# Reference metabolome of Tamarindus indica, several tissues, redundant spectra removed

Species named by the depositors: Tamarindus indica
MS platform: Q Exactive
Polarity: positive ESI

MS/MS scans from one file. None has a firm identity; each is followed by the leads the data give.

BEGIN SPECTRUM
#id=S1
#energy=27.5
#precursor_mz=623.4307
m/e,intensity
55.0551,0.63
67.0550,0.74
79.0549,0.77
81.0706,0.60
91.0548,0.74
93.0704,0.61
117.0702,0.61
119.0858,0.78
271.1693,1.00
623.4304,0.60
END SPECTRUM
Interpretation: Main product ions: 271.1693 C18H23O2+, 119.0858 C9H11+, 79.0549 C6H7+, 67.0550 C5H7+. Tentative composition C39H59O6+. (p = 0.76)

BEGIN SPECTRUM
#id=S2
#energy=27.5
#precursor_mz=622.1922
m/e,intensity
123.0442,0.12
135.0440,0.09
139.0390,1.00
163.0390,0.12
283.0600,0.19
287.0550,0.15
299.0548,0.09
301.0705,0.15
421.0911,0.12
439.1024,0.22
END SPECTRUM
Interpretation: Peaks explained: 439.1024 C23H19O9+, 283.0600 C16H11O5+, 139.0390 C7H7O3+. Likely formula C32H28O12 ([M+NH4]+, ion C32H32NO12+). Likely class: Flavonoids. (p = 0.85)

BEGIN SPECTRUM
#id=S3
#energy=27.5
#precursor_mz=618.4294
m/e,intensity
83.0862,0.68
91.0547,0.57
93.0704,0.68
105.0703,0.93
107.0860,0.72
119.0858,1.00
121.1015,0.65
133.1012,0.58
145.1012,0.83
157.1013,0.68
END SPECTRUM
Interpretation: Low-mass fragments fit 145.1012 C11H13+, 119.0858 C9H11+, 107.0860 C8H11+, 105.0703 C8H9+, 93.0704 C7H9+. Formula: undetermined. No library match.

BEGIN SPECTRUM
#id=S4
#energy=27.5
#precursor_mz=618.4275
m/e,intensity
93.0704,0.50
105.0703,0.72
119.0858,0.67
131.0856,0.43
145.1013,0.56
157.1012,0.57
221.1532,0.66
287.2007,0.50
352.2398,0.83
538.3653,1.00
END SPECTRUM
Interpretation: Low-mass fragments fit 157.1012 C12H13+, 145.1013 C11H13+, 119.0858 C9H11+, 105.0703 C8H9+, 93.0704 C7H9+. Formula: undetermined. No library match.

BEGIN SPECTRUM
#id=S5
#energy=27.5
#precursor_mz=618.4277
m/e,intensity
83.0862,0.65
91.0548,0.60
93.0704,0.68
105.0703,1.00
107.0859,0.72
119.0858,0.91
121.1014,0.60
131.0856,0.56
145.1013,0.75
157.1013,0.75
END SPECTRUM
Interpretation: Low-mass fragments fit 157.1013 C12H13+, 145.1013 C11H13+, 119.0858 C9H11+, 107.0859 C8H11+, 105.0703 C8H9+. Formula: undetermined. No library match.

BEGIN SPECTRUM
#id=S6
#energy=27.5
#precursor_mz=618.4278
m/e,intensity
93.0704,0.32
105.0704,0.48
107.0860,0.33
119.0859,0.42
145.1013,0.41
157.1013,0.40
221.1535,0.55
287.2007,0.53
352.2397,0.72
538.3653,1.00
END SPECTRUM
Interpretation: Low-mass fragments fit 157.1013 C12H13+, 145.1013 C11H13+, 119.0859 C9H11+, 107.0860 C8H11+, 105.0704 C8H9+. Formula: undetermined. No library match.

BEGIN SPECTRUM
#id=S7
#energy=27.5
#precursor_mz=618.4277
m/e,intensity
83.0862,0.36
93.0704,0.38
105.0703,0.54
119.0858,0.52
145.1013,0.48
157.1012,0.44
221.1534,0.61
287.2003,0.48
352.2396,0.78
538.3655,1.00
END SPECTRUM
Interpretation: Low-mass fragments fit 157.1012 C12H13+, 145.1013 C11H13+, 119.0858 C9H11+, 105.0703 C8H9+, 93.0704 C7H9+. Formula: undetermined. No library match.

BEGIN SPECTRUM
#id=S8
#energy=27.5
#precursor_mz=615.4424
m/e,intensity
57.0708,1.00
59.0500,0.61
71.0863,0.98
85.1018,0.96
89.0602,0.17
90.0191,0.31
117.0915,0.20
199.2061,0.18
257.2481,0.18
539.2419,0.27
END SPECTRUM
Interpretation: Low-mass fragments fit 117.0915 C6H13O2+, 89.0602 C4H9O2+. Often a marker: 89.0602 (polyethylene glycol unit); isomers are possible. Formula: undetermined. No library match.

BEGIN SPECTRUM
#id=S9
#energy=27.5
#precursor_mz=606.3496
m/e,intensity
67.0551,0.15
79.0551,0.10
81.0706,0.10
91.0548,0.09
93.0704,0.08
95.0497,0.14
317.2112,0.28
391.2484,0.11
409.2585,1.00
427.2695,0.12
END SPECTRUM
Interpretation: Low-mass fragments fit 95.0497 C6H7O+, 93.0704 C7H9+, 91.0548 C7H7+. Tentative formulas, best first: C29H52NO12+ (76% of fragment height). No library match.

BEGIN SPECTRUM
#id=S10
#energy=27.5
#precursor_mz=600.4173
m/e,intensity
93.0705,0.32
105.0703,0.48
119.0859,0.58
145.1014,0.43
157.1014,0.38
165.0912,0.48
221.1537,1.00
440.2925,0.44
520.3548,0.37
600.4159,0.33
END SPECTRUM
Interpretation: Low-mass fragments fit 165.0912 C10H13O2+, 157.1014 C12H13+, 145.1014 C11H13+, 119.0859 C9H11+, 105.0703 C8H9+. Tentative formulas, best first: C36H59NO4P+ (100% of fragment height). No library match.

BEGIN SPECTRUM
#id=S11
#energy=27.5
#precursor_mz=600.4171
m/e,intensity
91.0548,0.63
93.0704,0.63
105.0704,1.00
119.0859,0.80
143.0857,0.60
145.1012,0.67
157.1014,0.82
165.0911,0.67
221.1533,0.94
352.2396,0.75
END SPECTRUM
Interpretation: Low-mass fragments fit 157.1014 C12H13+, 145.1012 C11H13+, 119.0859 C9H11+, 105.0704 C8H9+, 93.0704 C7H9+. Tentative formulas, best first: C36H59NO4P+ (96% of fragment height). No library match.

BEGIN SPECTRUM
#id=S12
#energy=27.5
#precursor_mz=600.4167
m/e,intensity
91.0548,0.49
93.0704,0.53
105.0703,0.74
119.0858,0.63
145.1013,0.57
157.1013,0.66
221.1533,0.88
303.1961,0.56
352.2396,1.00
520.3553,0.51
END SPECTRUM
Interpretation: Low-mass fragments fit 157.1013 C12H13+, 145.1013 C11H13+, 119.0858 C9H11+, 105.0703 C8H9+, 93.0704 C7H9+. Formula: undetermined. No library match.

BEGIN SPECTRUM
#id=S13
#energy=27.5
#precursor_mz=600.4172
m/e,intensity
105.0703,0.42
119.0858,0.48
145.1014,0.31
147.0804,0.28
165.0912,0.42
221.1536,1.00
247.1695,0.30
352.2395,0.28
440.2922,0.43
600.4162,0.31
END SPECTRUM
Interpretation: Low-mass fragments fit 165.0912 C10H13O2+, 145.1014 C11H13+, 119.0858 C9H11+, 105.0703 C8H9+. Tentative formulas, best first: C36H59NO4P+ (100% of fragment height). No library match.

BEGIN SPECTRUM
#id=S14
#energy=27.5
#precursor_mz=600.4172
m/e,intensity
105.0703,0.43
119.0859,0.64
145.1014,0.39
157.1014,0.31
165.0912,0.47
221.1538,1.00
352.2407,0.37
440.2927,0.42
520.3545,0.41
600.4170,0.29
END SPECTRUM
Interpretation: Low-mass fragments fit 165.0912 C10H13O2+, 157.1014 C12H13+, 145.1014 C11H13+, 119.0859 C9H11+, 105.0703 C8H9+. Tentative formulas, best first: C36H59NO4P+ (96% of fragment height). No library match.

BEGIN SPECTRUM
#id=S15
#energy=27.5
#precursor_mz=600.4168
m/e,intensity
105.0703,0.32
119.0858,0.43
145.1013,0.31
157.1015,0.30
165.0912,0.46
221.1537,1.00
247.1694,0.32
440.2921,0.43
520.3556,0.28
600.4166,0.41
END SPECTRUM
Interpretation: Low-mass fragments fit 165.0912 C10H13O2+, 157.1015 C12H13+, 145.1013 C11H13+, 119.0858 C9H11+, 105.0703 C8H9+. Tentative formulas, best first: C36H59NO4P+ (95% of fragment height). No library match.

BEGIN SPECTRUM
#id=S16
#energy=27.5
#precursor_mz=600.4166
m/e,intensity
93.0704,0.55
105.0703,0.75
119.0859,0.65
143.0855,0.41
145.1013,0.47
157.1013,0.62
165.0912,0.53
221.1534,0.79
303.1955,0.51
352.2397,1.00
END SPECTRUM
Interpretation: Low-mass fragments fit 165.0912 C10H13O2+, 157.1013 C12H13+, 119.0859 C9H11+, 105.0703 C8H9+, 93.0704 C7H9+. Formula: undetermined. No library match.

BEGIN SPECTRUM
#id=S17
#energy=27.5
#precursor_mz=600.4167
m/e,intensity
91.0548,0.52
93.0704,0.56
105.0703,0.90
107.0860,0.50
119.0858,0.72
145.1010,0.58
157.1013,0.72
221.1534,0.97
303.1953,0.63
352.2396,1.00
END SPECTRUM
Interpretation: Low-mass fragments fit 157.1013 C12H13+, 145.1010 C11H13+, 119.0858 C9H11+, 105.0703 C8H9+, 93.0704 C7H9+. Formula: undetermined. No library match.

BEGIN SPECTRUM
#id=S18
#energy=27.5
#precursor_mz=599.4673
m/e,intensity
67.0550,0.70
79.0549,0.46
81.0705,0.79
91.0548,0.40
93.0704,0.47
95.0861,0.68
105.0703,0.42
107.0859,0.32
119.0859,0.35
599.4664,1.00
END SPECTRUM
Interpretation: Peaks explained: 81.0705 C6H9+, 67.0550 C5H7+. Tentative composition C38H63O5+.

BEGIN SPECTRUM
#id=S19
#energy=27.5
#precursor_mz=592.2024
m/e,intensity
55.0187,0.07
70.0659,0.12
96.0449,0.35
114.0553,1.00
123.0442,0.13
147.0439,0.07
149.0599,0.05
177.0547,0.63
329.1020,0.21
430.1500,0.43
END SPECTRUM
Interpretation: Losses from the precursor: C6H10O5 to 430.1500. Main product ions: 430.1500 C22H24NO8+, 329.1020 C18H17O6+, 177.0547 C10H9O3+, 123.0442 C7H7O2+, 114.0553 C5H8NO2+, 96.0449 C5H6NO+. Tentative composition C28H34NO13+. (p = 0.75)

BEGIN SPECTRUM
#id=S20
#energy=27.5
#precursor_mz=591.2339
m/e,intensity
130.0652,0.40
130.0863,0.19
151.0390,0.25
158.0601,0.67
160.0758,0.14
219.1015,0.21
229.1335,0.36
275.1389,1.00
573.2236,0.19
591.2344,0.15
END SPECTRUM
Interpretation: Losses from the precursor: H2O to 573.2236. Tentative formulas, best first: C32H35N2O9+ (87% of fragment height). The first would be C32H34N2O9 as [M+H]+. Under C32H35N2O9+: fragment formulas: 275.1389 C15H19N2O3+, 158.0601 C10H8NO+. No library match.

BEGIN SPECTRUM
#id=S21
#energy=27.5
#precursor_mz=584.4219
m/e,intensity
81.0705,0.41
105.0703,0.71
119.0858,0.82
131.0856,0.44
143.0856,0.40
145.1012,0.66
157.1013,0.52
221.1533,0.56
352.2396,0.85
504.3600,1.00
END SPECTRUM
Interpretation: Low-mass fragments fit 157.1013 C12H13+, 145.1012 C11H13+, 131.0856 C10H11+, 119.0858 C9H11+, 105.0703 C8H9+. Formula: undetermined. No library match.

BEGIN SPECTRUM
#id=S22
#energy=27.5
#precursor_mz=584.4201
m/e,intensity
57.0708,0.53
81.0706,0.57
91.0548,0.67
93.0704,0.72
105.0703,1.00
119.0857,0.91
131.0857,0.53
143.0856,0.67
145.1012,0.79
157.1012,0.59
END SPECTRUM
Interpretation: Low-mass fragments fit 145.1012 C11H13+, 143.0856 C11H11+, 119.0857 C9H11+, 105.0703 C8H9+, 93.0704 C7H9+. Formula: undetermined. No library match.

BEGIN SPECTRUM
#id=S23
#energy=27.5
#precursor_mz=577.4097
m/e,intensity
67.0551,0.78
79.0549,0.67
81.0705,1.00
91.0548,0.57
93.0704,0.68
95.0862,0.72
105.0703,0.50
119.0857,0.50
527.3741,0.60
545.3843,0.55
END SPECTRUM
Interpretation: Losses from the precursor: CH4O to 545.3843. Fragments: 95.0862 C7H11+, 81.0705 C6H9+, 67.0551 C5H7+. Likely formula C34H56O7 ([M+H]+, ion C34H57O7+). (p = 0.76)

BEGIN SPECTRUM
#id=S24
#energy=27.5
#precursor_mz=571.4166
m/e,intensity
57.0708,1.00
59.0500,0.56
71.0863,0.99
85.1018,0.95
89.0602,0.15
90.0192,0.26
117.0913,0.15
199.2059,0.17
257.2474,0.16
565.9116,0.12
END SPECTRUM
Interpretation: Tentative composition C30H60NaO8+. This spectrum alone may not be enough to confirm it. (p = 0.66).
Ranked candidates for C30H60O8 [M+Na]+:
CCCCCCCCCCCCCCCCCC(=O)OCCOCCOCCOCCOCCOCCO: 0.11
something else: 0.89

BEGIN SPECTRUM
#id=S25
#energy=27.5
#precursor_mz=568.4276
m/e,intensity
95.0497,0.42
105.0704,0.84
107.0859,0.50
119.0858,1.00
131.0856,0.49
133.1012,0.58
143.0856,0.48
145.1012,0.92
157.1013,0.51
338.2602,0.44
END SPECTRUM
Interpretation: Low-mass fragments fit 157.1013 C12H13+, 145.1012 C11H13+, 133.1012 C10H13+, 119.0858 C9H11+, 105.0704 C8H9+. Formula: undetermined. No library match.

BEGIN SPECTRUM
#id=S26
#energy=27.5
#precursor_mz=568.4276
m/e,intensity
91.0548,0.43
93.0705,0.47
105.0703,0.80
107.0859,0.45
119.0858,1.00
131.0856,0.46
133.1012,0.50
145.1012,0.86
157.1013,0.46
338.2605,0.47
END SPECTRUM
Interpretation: Low-mass fragments fit 145.1012 C11H13+, 133.1012 C10H13+, 119.0858 C9H11+, 105.0703 C8H9+, 93.0705 C7H9+. Tentative formulas, best first: C36H59NO2P+ (95% of fragment height). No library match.

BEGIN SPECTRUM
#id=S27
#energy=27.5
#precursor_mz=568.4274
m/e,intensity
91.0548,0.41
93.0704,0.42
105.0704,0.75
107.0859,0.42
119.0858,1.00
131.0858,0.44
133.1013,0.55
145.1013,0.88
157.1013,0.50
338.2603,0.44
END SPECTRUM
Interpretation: Low-mass fragments fit 157.1013 C12H13+, 145.1013 C11H13+, 133.1013 C10H13+, 119.0858 C9H11+, 105.0704 C8H9+. Formula: undetermined. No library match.

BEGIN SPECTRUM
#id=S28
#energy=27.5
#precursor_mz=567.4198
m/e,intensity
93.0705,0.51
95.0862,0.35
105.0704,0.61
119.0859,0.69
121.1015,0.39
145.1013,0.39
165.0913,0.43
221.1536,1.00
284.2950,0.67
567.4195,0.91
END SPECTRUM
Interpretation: Main product ions: 221.1536 C14H21O2+, 119.0859 C9H11+, 105.0704 C8H9+. Likely formula C40H54O2 ([M+H]+, ion C40H55O2+). Likely class: Prenol lipids. (p = 0.79).
Ranked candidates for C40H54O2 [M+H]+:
Diatoxanthin, CC(C#CC1=C(C)CC(O)CC1(C)C)=CC=CC(C)=CC=CC=C(C)C=CC=C(C)C=CC1=C(C)CC(O)CC1(C)C: 0.07
CC(C#CC1=C(C)CCCC1(C)C)=CC=CC(C)=CC=CC=C(C)C=CC=C(C)C=CC12OC(CC1(C)C)CC2(C)O (in silico): 0.03
something else: 0.90

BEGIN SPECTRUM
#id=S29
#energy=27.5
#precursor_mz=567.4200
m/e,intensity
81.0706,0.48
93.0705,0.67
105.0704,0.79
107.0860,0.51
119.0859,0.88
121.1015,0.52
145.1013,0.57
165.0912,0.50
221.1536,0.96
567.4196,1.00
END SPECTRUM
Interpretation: Main product ions: 221.1536 C14H21O2+, 119.0859 C9H11+, 105.0704 C8H9+. Likely formula C40H54O2 ([M+H]+, ion C40H55O2+). Likely class: Prenol lipids. (p = 0.80).
Ranked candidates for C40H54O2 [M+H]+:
Diatoxanthin, CC(C#CC1=C(C)CC(O)CC1(C)C)=CC=CC(C)=CC=CC=C(C)C=CC=C(C)C=CC1=C(C)CC(O)CC1(C)C: 0.07
CC(C#CC1=C(C)CCCC1(C)C)=CC=CC(C)=CC=CC=C(C)C=CC=C(C)C=CC12OC(CC1(C)C)CC2(C)O (in silico): 0.03
something else: 0.90

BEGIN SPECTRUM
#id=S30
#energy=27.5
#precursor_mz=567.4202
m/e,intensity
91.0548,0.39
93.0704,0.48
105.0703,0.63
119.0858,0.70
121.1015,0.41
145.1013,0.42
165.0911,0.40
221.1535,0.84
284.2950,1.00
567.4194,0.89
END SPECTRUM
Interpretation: Fragments: 221.1535 C14H21O2+, 145.1013 C11H13+, 121.1015 C9H13+, 119.0858 C9H11+, 105.0703 C8H9+, 93.0704 C7H9+. Composition C40H55O2+; not identified further. Likely class: Prenol lipids. (p = 0.93)

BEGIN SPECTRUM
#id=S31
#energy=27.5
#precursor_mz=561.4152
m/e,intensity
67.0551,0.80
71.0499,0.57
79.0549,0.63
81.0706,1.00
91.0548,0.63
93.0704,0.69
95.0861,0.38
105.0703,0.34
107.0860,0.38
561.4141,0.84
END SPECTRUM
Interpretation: Assigned ions: 93.0704 C7H9+, 81.0706 C6H9+, 79.0549 C6H7+, 67.0551 C5H7+. Tentative composition C34H57O6+. (p = 0.59)

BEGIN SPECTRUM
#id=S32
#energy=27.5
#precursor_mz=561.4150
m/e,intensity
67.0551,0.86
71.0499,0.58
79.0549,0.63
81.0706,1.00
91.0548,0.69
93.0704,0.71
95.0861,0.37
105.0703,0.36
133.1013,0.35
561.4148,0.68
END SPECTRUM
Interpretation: Tentative composition C34H57O6+. (p = 0.59)

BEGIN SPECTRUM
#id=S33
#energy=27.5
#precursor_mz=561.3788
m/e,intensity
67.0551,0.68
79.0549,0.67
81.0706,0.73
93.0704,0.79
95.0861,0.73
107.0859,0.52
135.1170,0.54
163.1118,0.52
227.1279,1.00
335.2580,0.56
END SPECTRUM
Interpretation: Main product ions: 227.1279 C12H19O4+, 93.0704 C7H9+, 81.0706 C6H9+. Likely formula C33H52O7 ([M+H]+, ion C33H53O7+). (p = 0.76)

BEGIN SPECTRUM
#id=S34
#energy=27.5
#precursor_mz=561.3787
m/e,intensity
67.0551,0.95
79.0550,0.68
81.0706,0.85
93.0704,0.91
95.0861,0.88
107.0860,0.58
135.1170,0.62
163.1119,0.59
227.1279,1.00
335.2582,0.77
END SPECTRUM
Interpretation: Assigned ions: 227.1279 C12H19O4+, 93.0704 C7H9+, 67.0551 C5H7+. Likely formula C33H52O7 ([M+H]+, ion C33H53O7+). (p = 0.76)
